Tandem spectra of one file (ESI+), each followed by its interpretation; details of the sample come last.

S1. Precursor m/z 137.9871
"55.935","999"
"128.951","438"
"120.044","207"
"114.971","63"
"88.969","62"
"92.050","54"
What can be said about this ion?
Likely iron adduct ion: FeC4H6N2+. Estimated probability 0.96. Retention 465 s.

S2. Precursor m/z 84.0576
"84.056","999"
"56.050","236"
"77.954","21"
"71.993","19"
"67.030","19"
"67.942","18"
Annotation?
Small ions: 67.030 C3H3N2+, 56.050 C3H6N+. No confident formula. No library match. Retention 472 s.

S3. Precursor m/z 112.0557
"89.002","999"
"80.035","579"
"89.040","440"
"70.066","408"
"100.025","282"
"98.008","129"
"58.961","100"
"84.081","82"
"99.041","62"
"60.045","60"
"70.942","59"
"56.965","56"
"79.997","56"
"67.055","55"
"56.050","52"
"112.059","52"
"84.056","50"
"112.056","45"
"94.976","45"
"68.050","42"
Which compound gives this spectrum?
No confident formula. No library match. Retention 464 s.

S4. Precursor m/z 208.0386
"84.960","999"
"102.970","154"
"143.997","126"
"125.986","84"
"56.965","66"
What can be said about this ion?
Reads as inorganic or metal-containing ion. Estimated probability 0.80. Retention 464 s.

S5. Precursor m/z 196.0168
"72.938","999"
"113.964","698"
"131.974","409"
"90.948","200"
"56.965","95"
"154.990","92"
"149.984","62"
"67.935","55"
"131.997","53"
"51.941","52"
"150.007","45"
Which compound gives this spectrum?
Reads as inorganic or metal-containing ion. Estimated probability 0.80. Retention 465 s.

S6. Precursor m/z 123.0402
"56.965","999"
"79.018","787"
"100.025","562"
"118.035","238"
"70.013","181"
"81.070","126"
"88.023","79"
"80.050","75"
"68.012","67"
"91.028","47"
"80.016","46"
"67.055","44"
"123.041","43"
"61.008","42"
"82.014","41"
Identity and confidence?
No confident formula. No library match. Retention 471 s.

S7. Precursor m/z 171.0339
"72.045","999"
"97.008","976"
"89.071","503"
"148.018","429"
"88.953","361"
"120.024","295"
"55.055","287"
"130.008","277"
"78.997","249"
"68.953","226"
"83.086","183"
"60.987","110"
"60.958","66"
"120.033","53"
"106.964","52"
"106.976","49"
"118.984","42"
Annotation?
Small ions: 55.055 C4H7+. No confident formula. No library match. Retention 466 s.

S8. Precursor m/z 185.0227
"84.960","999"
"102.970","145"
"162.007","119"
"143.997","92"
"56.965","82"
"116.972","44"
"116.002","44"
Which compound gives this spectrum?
Likely calcium adduct ion: CaC5H9N2O3+. Estimated probability 0.93. Retention 463 s.

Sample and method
Species: Arabidopsis thaliana
MS platform: Q Exactive
Study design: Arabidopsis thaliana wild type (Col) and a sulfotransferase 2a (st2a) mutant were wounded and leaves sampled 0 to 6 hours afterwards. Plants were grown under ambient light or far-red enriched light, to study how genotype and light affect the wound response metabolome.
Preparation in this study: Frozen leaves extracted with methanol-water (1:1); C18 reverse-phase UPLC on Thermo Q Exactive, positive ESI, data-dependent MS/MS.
Treatment: wounding
Genotype: wild type (Col)
Time: 1 h after wounding
Setting: ambient light
Material: leaves
Extract: methanol-water (1:1)
Method: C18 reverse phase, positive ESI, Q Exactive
Data set: Athaliana WT mutant 0-6h positive mode
Accession: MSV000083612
